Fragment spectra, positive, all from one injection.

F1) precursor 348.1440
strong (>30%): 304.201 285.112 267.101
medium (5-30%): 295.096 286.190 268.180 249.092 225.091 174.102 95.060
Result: Ion C18H22NO6+, likely [M+NH4]+ of C18H18O6; structure open. A better scan would help confirm this. Confidence 0.84. Retention 197 s.
Peak formulas, by exact mass: m/z 225.091 C15H13O2+; m/z 249.092 C17H13O2+; m/z 267.101 C17H15O3+; m/z 285.112 C17H17O4+; m/z 295.096 C18H15O4+

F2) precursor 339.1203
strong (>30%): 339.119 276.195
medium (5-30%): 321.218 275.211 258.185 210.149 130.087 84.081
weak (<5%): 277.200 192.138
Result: Small ions: 130.087 C6H12NO2+, 84.081 C5H10N+. Retention 197 s.

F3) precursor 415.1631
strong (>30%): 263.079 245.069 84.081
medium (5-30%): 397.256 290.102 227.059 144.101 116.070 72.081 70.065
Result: Small ions: 116.070 C5H10NO2+, 84.081 C5H10N+, 72.081 C4H10N+, 70.065 C4H8N+. Retention 197 s.

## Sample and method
Species: Mus musculus
Mass spectrometer: Q Exactive
Study design: Fecal metabolomics of male C57BL/6N mice in a sleep deprivation and social defeat stress study, sampled at four time points (surgery, pre-sleep deprivation, post-stress, necropsy). Mice received either MV or BBS treatment, and control groups include ad libitum sleep and home cage animals.
Strain: C57BL/6N
Method: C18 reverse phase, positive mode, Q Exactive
Treatment: MV
Extract: methanol-water (1:1)
Material: stool
Time: surgery
Latitude and longitude as deposited: 42.06 N, 87.67 W
Sleep: ad libitum
Study: ONR Primary - Stool
